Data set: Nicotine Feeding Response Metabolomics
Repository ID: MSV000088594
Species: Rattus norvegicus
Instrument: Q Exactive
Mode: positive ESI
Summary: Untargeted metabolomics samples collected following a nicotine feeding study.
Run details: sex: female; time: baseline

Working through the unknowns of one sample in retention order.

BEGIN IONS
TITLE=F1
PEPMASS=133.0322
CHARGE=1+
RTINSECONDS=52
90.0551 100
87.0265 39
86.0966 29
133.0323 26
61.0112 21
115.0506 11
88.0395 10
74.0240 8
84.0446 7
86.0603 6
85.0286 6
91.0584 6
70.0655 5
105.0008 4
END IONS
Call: Precursor loses CH2O2 to 87.0265. Fragments with one fitting formula: 85.0286 C4H5O2+. Formula: undetermined. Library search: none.

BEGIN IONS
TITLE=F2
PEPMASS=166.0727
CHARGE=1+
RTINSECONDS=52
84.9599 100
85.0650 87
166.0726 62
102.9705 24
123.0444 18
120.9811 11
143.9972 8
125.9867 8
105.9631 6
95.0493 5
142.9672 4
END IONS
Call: Best ion formula, uncertain: C6H8N5O+. The call may need more than this one scan. Much of the strong signal is not assigned to this ion.

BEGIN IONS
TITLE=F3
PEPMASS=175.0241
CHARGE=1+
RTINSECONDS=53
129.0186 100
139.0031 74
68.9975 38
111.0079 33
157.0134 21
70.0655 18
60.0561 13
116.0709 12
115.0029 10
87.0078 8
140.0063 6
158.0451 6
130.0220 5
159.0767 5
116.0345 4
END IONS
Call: Precursor loses H2O to 157.0134, 2 H2O to 139.0031, CH2O2 to 129.0186, CH2O2 + H2O to 111.0079. Fragments with one fitting formula: 157.0134 C6H5O5+, 129.0186 C5H5O4+, 115.0029 C4H3O4+, 111.0079 C5H3O3+, 87.0078 C3H3O3+. Formula: undetermined. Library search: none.

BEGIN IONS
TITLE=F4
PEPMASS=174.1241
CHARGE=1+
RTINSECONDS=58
174.1241 100 precursor
70.0655 61 C4H8N+
116.0709 50 C5H10NO2+
60.0561 34
130.0867 28 C6H12NO2+
86.0966 27 C5H12N+
129.0186 22
139.0031 20
140.0710 20
130.0978 14 C5H12N3O+
158.0925 13 C6H12N3O2+
111.0080 13
87.0442 13 C4H7O2+
100.1122 12 C6H14N+
134.0816 11
125.0030 11
86.0602 11 C4H8NO+
88.0759 10 C4H10NO+
130.0502 10
71.0495 9 C4H7O+
97.0650 9 C6H9O+
68.9975 9 C3HO2+
END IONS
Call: Ion C7H16N3O2+, likely [M+H]+ of C7H15N3O2; structure open. Estimated probability 0.75.
Candidates for C7H15N3O2 [M+H]+, with the chance of each: NIO, CC(=N)NCCCC(N)C(=O)O 0.07 | 2-amino-5-(2-aminoethylideneamino)pentanoic acid, NCC=NCCCC(N)C(=O)O 0.04 | something else 0.89

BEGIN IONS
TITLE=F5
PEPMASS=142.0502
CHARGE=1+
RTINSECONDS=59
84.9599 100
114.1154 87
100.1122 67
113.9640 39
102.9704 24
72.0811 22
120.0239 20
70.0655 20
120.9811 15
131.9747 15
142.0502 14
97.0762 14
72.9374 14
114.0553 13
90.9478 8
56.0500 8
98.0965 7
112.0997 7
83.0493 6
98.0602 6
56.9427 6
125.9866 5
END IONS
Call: Best ion formula, uncertain: C6H8NO3+. Another ion of the same compound would help confirm this. Much of the strong signal is not assigned to this ion.

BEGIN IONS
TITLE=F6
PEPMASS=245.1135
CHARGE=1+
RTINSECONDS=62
140.0711 100 C7H10NO2+
130.0503 55 C5H8NO3+
132.0660 54 C5H10NO3+
98.0602 53 C5H8NO+
160.0606 52 C6H10NO4+
74.0604 42 C3H8NO+
186.0768 31 C8H12NO4+
168.0658 31 C8H10NO3+
144.0659 17 C6H10NO3+
199.1085 16 C9H15N2O3+
203.1032 14 C8H15N2O4+
114.0553 14 C5H8NO2+
185.0926 13 C8H13N2O3+
84.0446 13 C4H6NO+
157.0973 13 C7H13N2O2+
86.0967 13 C5H12N+
141.0744 11
102.0552 11 C4H8NO2+
60.0449 9 C2H6NO+
158.0815 9 C7H12NO3+
200.1286 9
115.0869 8 C5H11N2O+
END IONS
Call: Ion C10H17N2O5+, likely [M+H]+ of C10H16N2O5; structure open. Likely class: Carboxylic acids and derivatives. Estimated probability 0.84.

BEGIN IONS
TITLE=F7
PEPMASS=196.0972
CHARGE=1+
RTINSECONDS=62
96.0445 100 C5H6NO+
196.0975 96 precursor
101.0599 60 C5H9O2+
55.0548 32 C4H7+
114.0665 31
172.9528 18
83.0494 11 C5H7O+
174.9853 11
149.9619 10
85.0649 8 C5H9O+
172.9781 7
93.0700 7 C7H9+
70.0655 6 C4H8N+
126.9723 6
83.9300 6
99.0249 6
102.9485 6
97.0481 6
67.9354 6
131.9513 5
125.9643 5
153.9745 5
END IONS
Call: The ion is C10H14NO3+. A better scan would help confirm this. Estimated probability 0.97.
Candidates for C10H13NO3 [M+H]+, with the chance of each: 5-(4-oxo-1-pyridinyl)pentanoic acid, O=C(O)CCCCn1ccc(=O)cc1 0.13 | something else 0.87

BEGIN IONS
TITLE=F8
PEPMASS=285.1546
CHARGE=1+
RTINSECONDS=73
285.1559 100 precursor
180.1134 49 C9H14N3O+
243.1453 26 C10H19N4O3+
70.0655 15 C4H8N+
267.1451 11 C12H19N4O3+
128.0821 11 C5H10N3O+
116.0708 10 C5H10NO2+
58.0656 9 C3H8N+
181.1168 6
158.0814 5 C7H12NO3+
152.1185 5 C8H14N3+
198.1244 5 C9H16N3O2+
182.1292 4 C9H16N3O+
139.0869 3 C7H11N2O+
112.0759 3 C6H10NO+
225.1347 3 C10H17N4O2+
239.1500 3 C11H19N4O2+
71.0495 2 C4H7O+
226.1187 2 C10H16N3O3+
END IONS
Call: Ion C12H21N4O4+, likely [M+H]+ of C12H20N4O4; structure open. Estimated probability 0.82.

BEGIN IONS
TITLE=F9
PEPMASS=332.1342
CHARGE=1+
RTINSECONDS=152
85.0286 100 C4H5O2+
145.0500 55 C6H9O4+
139.0395 54 C7H7O3+
127.0394 43 C6H7O3+
287.0553 32
97.0285 31 C5H5O2+
107.0495 31 C7H7O+
225.0546 22
288.0587 21
243.0658 19 C14H11O4+
153.0547 19 C8H9O3+
244.0689 19
56.9653 18
180.0873 14 C6H14NO5+
199.0759 14 C13H11O2+
69.0338 12 C4H5O+
226.0585 12
269.0447 11
91.0391 10 C3H7O3+
287.1604 10
305.0658 9
199.1446 9
END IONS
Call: Ion C14H22NO8+, likely [M+NH4]+ of C14H18O8; structure open. Estimated probability 0.80.
Candidates, with the chance of each: COC(=O)c1ccc(OC2OC(CO)C(O)C(O)C2O)cc1 as [M+NH4]+ 0.20 | zinolol, CNCc1cc(O)cc(OC2OC(CO)C(O)C(O)C2O)c1O as [M+H]+ 0.07 | COC(=O)c1ccccc1OC1OC(CO)C(O)C(O)C1O as [M+NH4]+ 0.06 | Mandelic acid O-Glucopyranoside, O=C(O)C(OC1OC(CO)C(O)C(O)C1O)c1ccccc1 as [M+NH4]+ 0.05 | something else 0.62

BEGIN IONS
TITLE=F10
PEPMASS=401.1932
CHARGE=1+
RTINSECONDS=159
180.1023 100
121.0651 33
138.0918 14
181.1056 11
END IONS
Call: Fragments with one fitting formula: 138.0918 C8H12NO+, 121.0651 C8H9O+. Formula: undetermined. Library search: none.

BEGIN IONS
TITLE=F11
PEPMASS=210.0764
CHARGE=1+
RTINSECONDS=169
107.0494 100 C7H7O+
168.0769 82
76.0396 62 C2H6NO2+
96.0445 45 C5H6NO+
150.1278 34
151.0395 31 C8H7O3+
192.1027 27
168.1022 26
150.0665 22
150.0917 18
60.0813 16
107.0857 13 C8H11+
84.9601 12
151.0756 11 C9H11O2+
146.0308 11
58.0657 11 C3H8N+
123.0807 11 C8H11O+
69.0704 10 C5H9+
152.0709 10 C8H10NO2+
81.0337 9 C5H5O+
89.0597 9 C4H9O2+
169.0807 9
END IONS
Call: [M+H]+ of C10H11NO4; best candidate, uncertain: 4-Hydroxyphenylacetylglycine, O=C(O)CNC(=O)Cc1ccc(O)cc1. Estimated probability 0.58.
Candidates for C10H11NO4 [M+H]+, with the chance of each: 4-Hydroxyphenylacetylglycine, O=C(O)CNC(=O)Cc1ccc(O)cc1 0.58 | something else 0.42

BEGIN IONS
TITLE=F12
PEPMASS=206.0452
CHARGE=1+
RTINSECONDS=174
206.0452 100 precursor
178.0502 91 C9H8NO3+
130.0503 15
188.0712 13
179.0535 9
146.0604 8
84.9599 8
END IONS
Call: Likely xanthurenic acid, O=C(O)c1cc(O)c2cccc(O)c2n1 (C10H7NO4, [M+H]+). Estimated probability 0.72.
Candidates for C10H7NO4 [M+H]+, with the chance of each: xanthurenic acid, O=C(O)c1cc(O)c2cccc(O)c2n1 0.72 | something else 0.28

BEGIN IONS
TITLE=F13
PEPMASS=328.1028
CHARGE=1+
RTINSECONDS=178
152.0710 100 C8H10NO2+
110.0604 73 C6H8NO+
89.0599 11 C4H9O2+
153.0744 11
185.0814 8 C9H13O4+
85.0286 8 C4H5O2+
219.8674 7
116.9511 7
301.6855 5
121.1242 5
130.9153 5
264.7315 5
65.0664 4
END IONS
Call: Tentatively CC(=O)Nc1ccccc1OC1OC(C(=O)O)C(O)C(O)C1O or a related isomer (C14H17NO8, [M+H]+). Estimated probability 0.53.
Candidates for C14H17NO8 [M+H]+, with the chance of each: CC(=O)Nc1ccccc1OC1OC(C(=O)O)C(O)C(O)C1O 0.53 | Acetaminophen glucuronide, CC(=O)Nc1ccc(OC2OC(C(=O)O)C(O)C(O)C2O)cc1 0.11 | CC(=O)Nc1ccc(OC(=O)C2OC(O)C(O)C(O)C2O)cc1 0.04 | something else 0.32

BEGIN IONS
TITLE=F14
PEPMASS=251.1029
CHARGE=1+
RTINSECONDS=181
105.0338 100 C7H5O+ benzoyl
122.0603 23 C7H8NO+
129.0662 15 C5H9N2O2+
84.0446 10 C4H6NO+
106.0371 10
122.0274 9
83.0607 6 C4H7N2+
101.0713 5 C4H9N2O+
251.1030 4 precursor
END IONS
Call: Likely 5-amino-2-benzamido-5-oxopentanoic acid, NC(=O)CCC(NC(=O)c1ccccc1)C(=O)O (C12H14N2O4, [M+H]+). Likely class: Carboxylic acids and derivatives. Estimated probability 0.71.
Candidates for C12H14N2O4 [M+H]+, with the chance of each: 5-amino-2-benzamido-5-oxopentanoic acid, NC(=O)CCC(NC(=O)c1ccccc1)C(=O)O 0.71 | something else 0.29

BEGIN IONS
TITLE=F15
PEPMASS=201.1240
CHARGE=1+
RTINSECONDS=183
140.1075 100 C8H14NO+
95.0857 34 C7H11+
158.1178 29 C8H16NO2+
123.0808 20 C8H11O+
97.1014 16 C7H13+
141.1107 11
56.0500 7 C3H6N+
122.0968 5 C8H12N+
55.0548 4 C4H7+
END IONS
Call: The ion is C9H17N2O3+. A better scan would help confirm this. Estimated probability 0.95.

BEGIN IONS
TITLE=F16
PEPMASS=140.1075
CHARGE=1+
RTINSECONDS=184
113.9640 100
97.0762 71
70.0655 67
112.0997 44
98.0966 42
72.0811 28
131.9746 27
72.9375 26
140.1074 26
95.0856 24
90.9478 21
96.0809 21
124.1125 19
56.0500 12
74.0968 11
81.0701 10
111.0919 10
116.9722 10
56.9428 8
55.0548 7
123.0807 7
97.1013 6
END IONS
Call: Best ion formula, uncertain: C8H14NO+.

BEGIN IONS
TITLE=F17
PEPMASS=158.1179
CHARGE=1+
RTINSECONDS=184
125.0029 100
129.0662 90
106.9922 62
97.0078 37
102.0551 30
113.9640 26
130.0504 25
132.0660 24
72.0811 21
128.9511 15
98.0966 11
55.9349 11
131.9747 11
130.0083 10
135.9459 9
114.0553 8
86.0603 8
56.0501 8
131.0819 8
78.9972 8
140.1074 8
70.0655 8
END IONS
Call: Best ion formula, uncertain: C8H16NO2+. Much of the strong signal is not assigned to this ion.

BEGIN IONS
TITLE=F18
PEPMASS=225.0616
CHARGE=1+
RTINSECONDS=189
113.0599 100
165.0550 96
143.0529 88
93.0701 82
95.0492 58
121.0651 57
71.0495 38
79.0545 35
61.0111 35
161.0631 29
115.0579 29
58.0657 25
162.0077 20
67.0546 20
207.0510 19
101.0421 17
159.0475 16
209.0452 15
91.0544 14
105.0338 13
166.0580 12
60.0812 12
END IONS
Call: Precursor loses H2O to 207.0510. Fragments with one fitting formula: 95.0492 C6H7O+, 93.0701 C7H9+, 91.0544 C7H7+. Formula: undetermined. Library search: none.

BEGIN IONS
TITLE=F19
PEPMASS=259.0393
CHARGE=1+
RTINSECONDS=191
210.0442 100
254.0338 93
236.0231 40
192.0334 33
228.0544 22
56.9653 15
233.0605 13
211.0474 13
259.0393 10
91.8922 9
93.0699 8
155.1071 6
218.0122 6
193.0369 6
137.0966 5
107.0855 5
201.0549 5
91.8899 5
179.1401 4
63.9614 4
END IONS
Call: Likely metal adduct ion. Estimated probability 0.66.

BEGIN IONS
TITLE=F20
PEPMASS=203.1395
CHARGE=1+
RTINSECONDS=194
109.0651 100 C7H9O+
169.0862 84
130.0502 38 C5H8NO3+
123.0808 19 C8H11O+
142.1230 17 C8H16NO+
81.0701 16 C6H9+
203.1395 15 precursor
89.0347 12 C2H5N2O2+
141.0914 12 C8H13O2+
137.0602 9
61.0401 9
157.0762 8
146.0604 8
111.0444 7 C6H7O2+
188.0710 7
125.0965 7 C8H13O+
90.9768 7
107.0858 6 C8H11+
162.0072 5
85.0396 5 C3H5N2O+
60.0448 5 C2H6NO+
84.9599 5
END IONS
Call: Best ion formula, uncertain: C9H19N2O3+. Estimated probability 0.64.

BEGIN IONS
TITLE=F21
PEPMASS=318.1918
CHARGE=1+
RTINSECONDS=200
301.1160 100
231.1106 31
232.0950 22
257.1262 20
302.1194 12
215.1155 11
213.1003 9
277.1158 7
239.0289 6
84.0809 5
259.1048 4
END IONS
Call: Best ion formula, uncertain: C15H28NO6+. The call may need more than this one scan. Much of the strong signal is not assigned to this ion.

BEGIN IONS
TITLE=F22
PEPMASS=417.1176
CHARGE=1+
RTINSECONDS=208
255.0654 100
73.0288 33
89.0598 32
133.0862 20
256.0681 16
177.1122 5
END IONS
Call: Precursor loses C6H10O5 to 255.0654. Fragments with one fitting formula: 133.0862 C6H13O3+, 89.0598 C4H9O2+, 73.0288 C3H5O2+. Often a marker: 133.0862 (polyethylene glycol unit), 89.0598 (polyethylene glycol unit); isomers are possible. Formula: undetermined. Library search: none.
